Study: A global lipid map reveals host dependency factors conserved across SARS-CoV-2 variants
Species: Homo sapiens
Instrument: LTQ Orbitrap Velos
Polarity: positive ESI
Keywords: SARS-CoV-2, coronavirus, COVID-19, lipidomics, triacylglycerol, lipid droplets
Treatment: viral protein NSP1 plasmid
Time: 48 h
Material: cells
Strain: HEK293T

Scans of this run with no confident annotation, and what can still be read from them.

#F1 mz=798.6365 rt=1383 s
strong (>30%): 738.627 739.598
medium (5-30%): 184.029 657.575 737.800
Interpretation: Ion formula probably C46H89NO7P+. This scan alone may not settle the call.

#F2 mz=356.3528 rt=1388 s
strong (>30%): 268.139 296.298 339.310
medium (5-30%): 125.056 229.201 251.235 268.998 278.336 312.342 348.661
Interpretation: Composition C22H46NO2+; not identified further. Much of the strong signal is not assigned to this ion.

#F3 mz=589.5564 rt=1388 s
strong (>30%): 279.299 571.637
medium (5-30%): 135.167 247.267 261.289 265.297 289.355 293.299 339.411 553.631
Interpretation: Composition C39H73O3+; not identified further. This scan alone may not settle the call. Much of the strong signal is not assigned to this ion.

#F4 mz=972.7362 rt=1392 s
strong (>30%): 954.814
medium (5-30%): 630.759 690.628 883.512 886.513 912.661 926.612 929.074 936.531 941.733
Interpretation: Ion formula probably C54H102NO13+. This scan alone may not settle the call.

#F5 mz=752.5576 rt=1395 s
strong (>30%): 120.966 164.009 [C2H8NNaO4P+] 307.300 [C21H39O+] 589.556 [C39H73O3+] 709.516 [C39H75NaO7P+ (loss of C2H5N)]
medium (5-30%): 145.998 [C2H6NNaO3P+] 279.269 [C19H35O+] 441.238 [C21H39NaO6P+] 611.538 [C39H72NaO3+] 752.556 [precursor]
Interpretation: Ion C41H80NNaO7P+, likely [M+Na]+ of C41H80NO7P; structure open. This scan alone may not settle the call.

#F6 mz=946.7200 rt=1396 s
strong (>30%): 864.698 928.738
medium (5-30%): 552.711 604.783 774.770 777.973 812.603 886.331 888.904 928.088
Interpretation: Ion formula probably C52H100NO13+. This scan alone may not settle the call.

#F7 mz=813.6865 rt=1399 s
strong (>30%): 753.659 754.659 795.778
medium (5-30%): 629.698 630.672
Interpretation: Ion formula probably C47H94N2O6P+. This scan alone may not settle the call.

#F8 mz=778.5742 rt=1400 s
strong (>30%): 120.967 164.009 [C2H8NNaO4P+] 262.254 [C18H32N+] 279.269 [C19H35O+] 637.555 653.606 735.532 [C41H77NaO7P+ (loss of C2H5N)]
medium (5-30%): 495.286 [C25H45NaO6P+] 615.573 [C41H75O3+] 654.609
Interpretation: Ion C43H82NNaO7P+, likely [M+Na]+ of C43H82NO7P; structure open. Class: Glycerophospholipids.

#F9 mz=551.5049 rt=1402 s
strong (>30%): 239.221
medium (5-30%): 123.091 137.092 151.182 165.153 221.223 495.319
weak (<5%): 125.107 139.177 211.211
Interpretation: Composition C35H67O4+; not identified further. This scan alone may not settle the call. Much of the strong signal is not assigned to this ion.

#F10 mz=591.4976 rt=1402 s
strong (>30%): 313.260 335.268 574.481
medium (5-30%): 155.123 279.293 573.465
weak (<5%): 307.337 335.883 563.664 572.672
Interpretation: Ion formula probably C35H68NaO5+. Another ion of the same compound would help confirm this.

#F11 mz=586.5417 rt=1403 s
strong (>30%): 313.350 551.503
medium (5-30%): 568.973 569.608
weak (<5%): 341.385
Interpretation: Composition C35H72NO5+; not identified further.

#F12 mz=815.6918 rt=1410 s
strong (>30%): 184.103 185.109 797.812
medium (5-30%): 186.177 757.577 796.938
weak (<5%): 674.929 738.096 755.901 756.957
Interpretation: Ion formula probably C47H94N2O6P+. What was isolated is the M+2 isotope of that ion.

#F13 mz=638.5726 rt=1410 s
strong (>30%): 339.292 [C24H37N+•] 603.544 621.571
medium (5-30%): 311.230 620.957
weak (<5%): 283.292 367.353
Interpretation: Ion formula probably C39H76NO5+. Class: Glycerolipids.

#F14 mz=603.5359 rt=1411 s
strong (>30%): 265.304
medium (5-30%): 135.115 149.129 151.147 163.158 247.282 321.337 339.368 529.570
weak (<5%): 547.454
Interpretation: Ion formula probably C39H71O4+. Much of the strong signal is not assigned to this ion.

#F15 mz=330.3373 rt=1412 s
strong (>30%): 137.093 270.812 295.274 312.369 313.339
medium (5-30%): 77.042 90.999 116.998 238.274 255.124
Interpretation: Ion formula probably C20H44NO2+. Much of the strong signal is not assigned to this ion.

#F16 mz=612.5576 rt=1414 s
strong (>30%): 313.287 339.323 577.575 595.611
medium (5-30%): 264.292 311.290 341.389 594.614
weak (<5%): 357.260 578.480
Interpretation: Composition C37H74NO5+; not identified further. This scan alone may not settle the call. Much of the strong signal is not assigned to this ion.

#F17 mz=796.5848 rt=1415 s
strong (>30%): 120.966 164.009 [C2H8NNaO4P+] 633.584 [C41H77O4+] 655.566 [C41H76NaO4+]
medium (5-30%): 184.074 441.239 [C21H39NaO6P+] 753.543 [C41H79NaO8P+ (loss of C2H5N)] 796.579 [precursor]
weak (<5%): 145.998 [C2H6NNaO3P+] 673.576
Interpretation: Ion formula probably C43H84NNaO8P+. Class: Glycerophospholipids.

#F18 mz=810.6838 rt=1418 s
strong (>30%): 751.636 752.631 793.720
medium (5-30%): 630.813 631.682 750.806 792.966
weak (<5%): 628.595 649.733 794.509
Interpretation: A weak lead: HexCer 42:1;O3, C48H93NO9, [M+H-H2O]+. Much of the strong signal is not assigned to this ion.

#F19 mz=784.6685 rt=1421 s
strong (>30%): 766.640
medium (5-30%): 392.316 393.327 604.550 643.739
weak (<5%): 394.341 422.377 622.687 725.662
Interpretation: Ion formula probably C46H90NO8+. This scan alone may not settle the call. Much of the strong signal is not assigned to this ion.

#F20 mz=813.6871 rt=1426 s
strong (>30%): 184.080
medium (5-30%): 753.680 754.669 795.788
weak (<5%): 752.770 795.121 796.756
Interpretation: Ion formula probably C47H94N2O6P+. This scan alone may not settle the call. Much of the strong signal is not assigned to this ion.

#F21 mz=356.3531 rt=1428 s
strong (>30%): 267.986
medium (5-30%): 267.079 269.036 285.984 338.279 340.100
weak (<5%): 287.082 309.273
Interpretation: Ion formula probably C22H46NO2+. Much of the strong signal is not assigned to this ion.

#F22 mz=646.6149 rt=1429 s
strong (>30%): 262.254 [C18H32N+]
medium (5-30%): 130.075 250.255 280.266 283.262 362.370 553.577 573.992 610.598 646.613 [precursor]
Interpretation: Ion C42H80NO3+, likely [M+H]+ of C42H79NO3; structure open. This scan alone may not settle the call.

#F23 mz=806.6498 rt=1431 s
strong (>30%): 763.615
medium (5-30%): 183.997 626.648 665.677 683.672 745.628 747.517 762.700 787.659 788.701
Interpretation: Ion formula probably C46H89NNaO8+. Another ion of the same compound would help confirm this.

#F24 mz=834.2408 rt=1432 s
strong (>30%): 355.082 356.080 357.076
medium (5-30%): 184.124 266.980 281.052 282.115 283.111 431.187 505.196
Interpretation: Reads as siloxane background ion. This scan alone may not settle the call.

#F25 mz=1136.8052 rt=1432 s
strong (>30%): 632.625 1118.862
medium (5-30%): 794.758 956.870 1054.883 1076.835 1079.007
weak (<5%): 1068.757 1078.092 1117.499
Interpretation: Ion formula probably C60H114NO18+. Much of the strong signal is not assigned to this ion.

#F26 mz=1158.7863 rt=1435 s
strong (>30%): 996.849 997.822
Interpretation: Ion formula probably C60H113NNaO18+. Another ion of the same compound would help confirm this.

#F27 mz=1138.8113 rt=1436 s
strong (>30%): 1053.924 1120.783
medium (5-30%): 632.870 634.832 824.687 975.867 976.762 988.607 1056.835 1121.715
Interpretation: Ion formula probably C60H114NO18+. What was isolated is the M+2 isotope of that ion.

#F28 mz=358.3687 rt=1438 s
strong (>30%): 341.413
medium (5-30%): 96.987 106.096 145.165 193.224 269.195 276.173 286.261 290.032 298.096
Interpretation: Ion formula probably C22H48NO2+. Much of the strong signal is not assigned to this ion.

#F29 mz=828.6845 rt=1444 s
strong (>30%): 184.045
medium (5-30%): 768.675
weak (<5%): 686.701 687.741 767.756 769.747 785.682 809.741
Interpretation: Ion formula probably C48H95NO7P+. This scan alone may not settle the call.

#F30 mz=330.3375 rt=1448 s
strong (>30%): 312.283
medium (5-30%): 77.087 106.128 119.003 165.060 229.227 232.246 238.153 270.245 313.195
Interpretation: Ion formula probably C20H44NO2+. Much of the strong signal is not assigned to this ion.

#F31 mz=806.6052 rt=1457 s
strong (>30%): 120.966 164.009 [C2H8NNaO4P+] 307.301 [C21H39O+] 495.286 [C25H45NaO6P+] 665.587 763.563 [C43H81NaO7P+ (loss of C2H5N)]
medium (5-30%): 95.086 [C7H11+] 145.998 [C2H6NNaO3P+] 184.074 643.604
Interpretation: Ion formula probably C45H86NNaO7P+. Class: Glycerophospholipids.

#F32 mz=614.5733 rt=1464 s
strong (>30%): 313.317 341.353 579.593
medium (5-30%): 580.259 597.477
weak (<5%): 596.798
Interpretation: Ion formula probably C37H76NO5+. This scan alone may not settle the call. Much of the strong signal is not assigned to this ion.

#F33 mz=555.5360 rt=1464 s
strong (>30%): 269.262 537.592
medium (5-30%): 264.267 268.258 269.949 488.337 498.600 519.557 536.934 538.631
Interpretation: Ion formula probably C35H71O4+. Another ion of the same compound would help confirm this. Much of the strong signal is not assigned to this ion.

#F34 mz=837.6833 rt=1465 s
strong (>30%): 654.618 778.611 [C44H86NNaO6P+ (loss of C3H9N)]
medium (5-30%): 146.982 [C2H5NaO4P+] 837.684 [precursor]
weak (<5%): 614.626 632.636
Interpretation: Likely the lipid SM 42:1;O2 (C47H95N2O6P, [M+Na]+).
